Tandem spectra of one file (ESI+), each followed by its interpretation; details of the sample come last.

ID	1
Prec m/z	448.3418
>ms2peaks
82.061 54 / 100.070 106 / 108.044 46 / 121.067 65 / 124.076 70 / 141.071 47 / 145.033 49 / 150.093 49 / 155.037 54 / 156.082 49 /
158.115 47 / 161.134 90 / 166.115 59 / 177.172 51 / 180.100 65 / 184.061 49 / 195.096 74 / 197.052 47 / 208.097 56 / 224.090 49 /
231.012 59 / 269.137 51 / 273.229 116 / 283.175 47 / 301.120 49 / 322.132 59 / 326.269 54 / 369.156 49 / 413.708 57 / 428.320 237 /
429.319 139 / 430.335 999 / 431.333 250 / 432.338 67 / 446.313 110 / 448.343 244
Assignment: Tentative composition C27H46NO4+. It comes off at 2.9 min.

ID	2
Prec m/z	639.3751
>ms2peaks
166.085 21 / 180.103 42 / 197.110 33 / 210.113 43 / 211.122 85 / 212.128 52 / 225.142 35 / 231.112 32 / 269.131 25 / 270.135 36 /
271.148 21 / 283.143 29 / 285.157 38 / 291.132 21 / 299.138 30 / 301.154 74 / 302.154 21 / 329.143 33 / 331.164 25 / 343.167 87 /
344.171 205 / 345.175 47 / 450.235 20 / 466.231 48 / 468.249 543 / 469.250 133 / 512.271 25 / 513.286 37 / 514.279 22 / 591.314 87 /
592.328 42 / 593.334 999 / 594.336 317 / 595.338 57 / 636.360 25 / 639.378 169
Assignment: Ion C35H51N4O7+, likely [M+H]+ of C35H50N4O7; structure open. It comes off at 2.9 min.

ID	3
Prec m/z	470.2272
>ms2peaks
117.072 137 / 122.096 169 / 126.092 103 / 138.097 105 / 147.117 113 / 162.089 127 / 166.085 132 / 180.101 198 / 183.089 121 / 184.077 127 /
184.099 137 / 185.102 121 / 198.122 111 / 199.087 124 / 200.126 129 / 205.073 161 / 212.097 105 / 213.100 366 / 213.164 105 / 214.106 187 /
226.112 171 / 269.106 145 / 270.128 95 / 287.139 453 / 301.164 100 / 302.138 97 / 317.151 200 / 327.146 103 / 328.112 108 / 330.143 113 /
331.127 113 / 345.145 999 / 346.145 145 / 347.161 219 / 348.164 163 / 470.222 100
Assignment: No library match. Formula: undetermined. Low-mass fragments fit 122.096 C8H12N+. It comes off at 2.9 min.

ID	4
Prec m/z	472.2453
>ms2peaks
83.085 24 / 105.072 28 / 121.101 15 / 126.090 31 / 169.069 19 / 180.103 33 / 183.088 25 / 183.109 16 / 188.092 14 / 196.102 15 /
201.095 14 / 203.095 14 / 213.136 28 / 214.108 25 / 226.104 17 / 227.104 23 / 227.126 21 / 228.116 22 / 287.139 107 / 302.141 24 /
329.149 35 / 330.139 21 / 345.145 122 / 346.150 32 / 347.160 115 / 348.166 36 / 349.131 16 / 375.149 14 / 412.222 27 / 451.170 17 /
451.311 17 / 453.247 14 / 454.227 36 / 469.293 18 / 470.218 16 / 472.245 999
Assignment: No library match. Formula: undetermined. Mass differences fit C2H4O2 to 412.222. Low-mass fragments fit 121.101 C9H13+, 83.085 C6H11+. It comes off at 3.0 min.

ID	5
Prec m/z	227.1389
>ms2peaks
83.049 100 C5H7O+ / 86.060 100 C4H8NO+ / 97.026 338 / 98.028 71 / 100.108 84 / 117.068 90 / 129.069 74 C10H9+ / 137.127 48 / 138.989 45 / 150.073 97 /
151.069 39 / 155.069 64 C8H11O3+ / 157.061 999 C6H9N2O3+ / 162.007 42 / 194.996 106 / 208.100 81
Assignment: [M+H]+ of C11H18N2O3; best candidate, uncertain: pentobarbital, CCCC(C)C1(CC)C(=O)NC(=O)NC1=O. This scan alone may not settle the call. It comes off at 3.0 min.
Structure candidates for C11H18N2O3 [M+H]+, most likely first: pentobarbital, CCCC(C)C1(CC)C(=O)NC(=O)NC1=O, p=0.54; 5-ethyl-5-pentan-3-yl-1,3-diazinane-2,4,6-trione, CCC(CC)C1(CC)C(=O)NC(=O)NC1=O, p=0.05; Amobarbital, CCC1(CCC(C)C)C(=O)N=C(O)NC1=O, p=0.05; 5-ethyl-1-pentan-2-yl-1,3-diazinane-2,4,6-trione, CCCC(C)N1C(=O)NC(=O)C(CC)C1=O, p=0.04; other, p=0.32

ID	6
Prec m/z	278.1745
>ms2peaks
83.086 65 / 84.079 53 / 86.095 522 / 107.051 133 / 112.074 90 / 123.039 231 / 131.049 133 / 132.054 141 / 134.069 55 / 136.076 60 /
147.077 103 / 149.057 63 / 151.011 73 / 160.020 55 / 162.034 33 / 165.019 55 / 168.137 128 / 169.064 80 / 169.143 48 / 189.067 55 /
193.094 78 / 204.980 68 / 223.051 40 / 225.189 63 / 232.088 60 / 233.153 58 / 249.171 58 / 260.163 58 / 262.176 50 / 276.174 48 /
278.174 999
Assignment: Ion C16H24NO3+, likely [M+H]+ of C16H23NO3; structure open. It comes off at 3.0 min.

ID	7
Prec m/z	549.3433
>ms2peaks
122.096 13 / 126.091 15 / 136.076 24 C8H10NO+ / 164.070 13 / 166.086 16 / 197.106 39 C13H13N2+ / 198.114 22 / 209.105 12 / 210.116 19 / 211.122 33 C14H15N2+ /
212.128 19 / 213.134 17 / 224.129 15 / 225.139 116 / 226.145 41 / 227.153 46 C15H19N2+ / 228.156 12 / 239.153 32 C16H19N2+ / 240.161 28 / 241.171 40 /
269.128 15 / 271.144 31 C16H19N2O2+ / 272.152 11 / 283.142 13 / 284.151 12 / 285.158 27 C17H21N2O2+ / 299.175 505 / 300.182 462 C18H24N2O2+• / 301.189 193 C18H25N2O2+ / 302.189 40 /
424.258 91 C25H34N3O3+ / 425.267 131 C27H37O4+ / 426.271 57 / 427.272 15 / 547.324 32 / 549.343 999 C32H45N4O4+ precursor
Assignment: Ion C32H45N4O4+, likely [M+H]+ of C32H44N4O4; structure open. Likely class: Tetrapyrroles and derivatives. This scan alone may not settle the call. It comes off at 3.1 min.

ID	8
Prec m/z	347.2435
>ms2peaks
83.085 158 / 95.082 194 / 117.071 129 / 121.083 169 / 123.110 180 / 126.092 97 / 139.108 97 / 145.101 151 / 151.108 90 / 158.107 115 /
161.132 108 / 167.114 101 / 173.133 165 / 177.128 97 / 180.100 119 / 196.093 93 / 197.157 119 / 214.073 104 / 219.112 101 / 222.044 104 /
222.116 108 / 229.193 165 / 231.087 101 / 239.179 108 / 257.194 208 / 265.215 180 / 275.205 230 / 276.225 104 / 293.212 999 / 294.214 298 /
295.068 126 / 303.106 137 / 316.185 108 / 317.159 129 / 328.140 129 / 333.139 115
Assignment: The ion is C18H35O6+. This scan alone may not settle the call. Much of the strong signal is not assigned to this ion. It comes off at 3.1 min.

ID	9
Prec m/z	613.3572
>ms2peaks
120.066 25 / 121.088 45 / 125.058 29 / 126.086 29 / 138.061 25 / 138.092 93 / 159.113 32 / 166.083 39 / 168.094 33 / 169.108 29 /
180.061 29 / 180.101 999 C10H14NO2+ / 181.102 102 / 201.124 34 / 203.025 26 / 237.028 29 / 237.075 24 / 248.099 32 / 256.157 24 / 289.158 33 /
303.143 29 / 303.173 35 / 305.187 173 C20H23N3+• / 316.152 29 / 323.112 26 / 331.155 45 / 339.158 32 / 343.161 56 C14H23N4O6+ / 344.176 32 / 374.201 33 /
461.093 26 / 468.251 44 C31H34NO3+ / 527.277 32 / 567.685 34 / 593.327 26 / 611.345 95
Assignment: Tentative composition C33H49N4O7+. This scan alone may not settle the call. It comes off at 3.1 min.

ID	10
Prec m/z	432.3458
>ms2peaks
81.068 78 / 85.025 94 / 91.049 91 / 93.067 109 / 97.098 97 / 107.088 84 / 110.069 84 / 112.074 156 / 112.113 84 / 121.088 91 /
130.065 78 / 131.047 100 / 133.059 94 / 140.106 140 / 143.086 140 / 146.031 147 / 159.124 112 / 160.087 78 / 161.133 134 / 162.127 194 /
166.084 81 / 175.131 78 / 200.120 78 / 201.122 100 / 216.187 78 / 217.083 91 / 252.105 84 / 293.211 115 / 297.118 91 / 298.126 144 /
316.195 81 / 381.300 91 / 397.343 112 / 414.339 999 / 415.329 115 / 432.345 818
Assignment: The ion is C27H46NO3+. This scan alone may not settle the call. It comes off at 3.1 min.

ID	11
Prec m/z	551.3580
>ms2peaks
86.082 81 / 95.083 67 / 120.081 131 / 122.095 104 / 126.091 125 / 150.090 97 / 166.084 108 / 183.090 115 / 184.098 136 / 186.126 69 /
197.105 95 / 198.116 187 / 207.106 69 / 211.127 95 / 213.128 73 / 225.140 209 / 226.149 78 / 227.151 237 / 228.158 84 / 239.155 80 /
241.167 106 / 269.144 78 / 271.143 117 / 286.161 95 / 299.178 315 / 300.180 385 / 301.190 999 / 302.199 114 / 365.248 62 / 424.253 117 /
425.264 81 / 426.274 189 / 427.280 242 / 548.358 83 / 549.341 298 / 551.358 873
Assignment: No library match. Formula: undetermined. Low-mass fragments fit 150.090 C9H12NO+, 126.091 C7H12NO+. It comes off at 3.1 min.

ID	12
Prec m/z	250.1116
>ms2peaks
109.051 86 / 119.089 72 / 130.063 106 / 134.044 301 / 137.060 161 / 182.050 695 C6H8N5S+ / 184.045 75 / 189.130 58 / 194.049 274 C7H8N5S+ / 206.972 62 /
213.123 55 / 217.076 41 / 237.105 58 / 243.725 65 / 250.110 999 C11H16N5S+ precursor
Assignment: Ion C11H16N5S+, likely [M+H]+ of C11H15N5S; structure open. This scan alone may not settle the call. It comes off at 3.1 min.
Structure candidates for C11H15N5S [M+H]+, most likely first: N-(3-methylbut-2-enyl)-2-methylsulfanyl-7H-purin-6-amine, CSc1nc(NCC=C(C)C)c2[nH]cnc2n1, p=0.19; N-(3-methylbut-3-enyl)-2-methylsulfanyl-7H-purin-6-amine, C=C(C)CCNc1nc(SC)nc2nc[nH]c12, p=0.05; other, p=0.76

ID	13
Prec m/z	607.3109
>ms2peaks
148.075 219 C9H10NO+ / 166.085 245 C9H12NO2+ / 209.107 172 C14H13N2+ / 210.128 95 / 236.132 103 / 243.164 101 / 245.130 116 / 255.155 118 C9H23N2O6+ / 259.183 112 / 271.142 92 /
288.155 92 C12H22N3O5+ / 291.173 314 C21H23O+ / 299.137 488 C17H19N2O3+ / 300.141 103 / 301.159 284 / 302.161 127 / 303.167 135 / 318.165 193 C13H24N3O6+ / 332.180 105 C14H26N3O6+ / 333.188 210 /
344.175 159 C22H22N3O+ / 346.193 342 / 348.210 142 C15H30N3O6+ / 353.191 105 / 387.198 140 C17H29N3O7+• / 403.191 101 / 404.207 159 C25H28N2O3+• / 405.201 140 C21H29N2O6+ / 406.215 288 / 462.202 138 /
464.216 303 C26H30N3O5+ / 465.226 305 C28H33O6+ / 501.256 101 C27H37N2O7+ / 589.303 999 / 590.301 423 / 604.350 105
Assignment: Tentative composition C33H43N4O7+. This scan alone may not settle the call. It comes off at 3.1 min.

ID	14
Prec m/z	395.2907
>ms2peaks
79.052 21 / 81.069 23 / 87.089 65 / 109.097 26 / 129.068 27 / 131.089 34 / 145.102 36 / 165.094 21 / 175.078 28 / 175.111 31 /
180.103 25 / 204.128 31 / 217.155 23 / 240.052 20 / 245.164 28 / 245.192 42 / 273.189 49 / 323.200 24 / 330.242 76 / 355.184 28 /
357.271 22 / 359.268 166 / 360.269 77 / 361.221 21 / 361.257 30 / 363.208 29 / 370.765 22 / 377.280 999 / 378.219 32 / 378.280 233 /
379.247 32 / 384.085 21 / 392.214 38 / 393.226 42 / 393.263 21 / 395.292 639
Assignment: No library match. Candidate ion formulas, none certain: C22H39N2O4+ (35% of fragment height). Top candidate: [M+H]+ of C22H38N2O4. If C22H39N2O4+: main product ions: 377.280 C22H37N2O3+, 359.268 C22H35N2O2+, 330.242 C21H32NO2+. Mass differences fit H2O to 377.280, 2 H2O to 359.268. It comes off at 3.2 min.

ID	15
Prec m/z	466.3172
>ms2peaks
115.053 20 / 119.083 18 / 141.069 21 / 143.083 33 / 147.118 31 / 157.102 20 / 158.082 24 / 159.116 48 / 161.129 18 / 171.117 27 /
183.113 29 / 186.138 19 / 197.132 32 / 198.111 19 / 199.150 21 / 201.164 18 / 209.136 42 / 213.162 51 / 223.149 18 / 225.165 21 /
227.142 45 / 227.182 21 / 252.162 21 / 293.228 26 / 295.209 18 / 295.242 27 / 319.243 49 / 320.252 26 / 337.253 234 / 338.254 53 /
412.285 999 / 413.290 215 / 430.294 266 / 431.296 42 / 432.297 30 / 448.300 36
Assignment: The ion is C26H44NO6+. This scan alone may not settle the call. It comes off at 3.2 min.

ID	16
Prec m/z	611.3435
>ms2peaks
86.094 71 / 105.066 22 / 108.078 27 / 113.961 22 / 122.090 24 / 126.090 52 C7H12NO+ / 127.094 39 / 150.069 28 / 150.090 112 C9H12NO+ / 166.087 57 /
168.101 244 C9H14NO2+ / 169.105 37 / 180.097 42 C5H14N3O4+ / 197.079 24 / 212.103 27 / 217.106 33 / 275.176 145 / 277.157 33 / 293.186 999 C19H23N3+• / 294.186 188 /
295.195 27 / 301.153 92 C17H21N2O3+ / 302.157 67 / 304.168 31 / 305.158 31 / 305.201 27 / 361.702 23 / 468.250 44 C31H34NO3+ / 484.240 40 / 572.979 25 /
593.335 56 / 594.344 27 / 609.251 24 / 609.305 34 / 609.425 23 / 611.344 273 C33H47N4O7+ precursor
Assignment: Ion C33H47N4O7+, likely [M+H]+ of C33H46N4O7; structure open. Likely class: Tetrapyrroles and derivatives. This scan alone may not settle the call. It comes off at 3.2 min.

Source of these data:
Sample origin: Homo sapiens
Mass spectrometer: maXis
Study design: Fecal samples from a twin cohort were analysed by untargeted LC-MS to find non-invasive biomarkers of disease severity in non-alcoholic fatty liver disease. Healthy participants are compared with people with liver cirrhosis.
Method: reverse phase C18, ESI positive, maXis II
Clinical group: liver cirrhosis
Material: feces
Extract: methanol-water (1:1)
Project: twin study
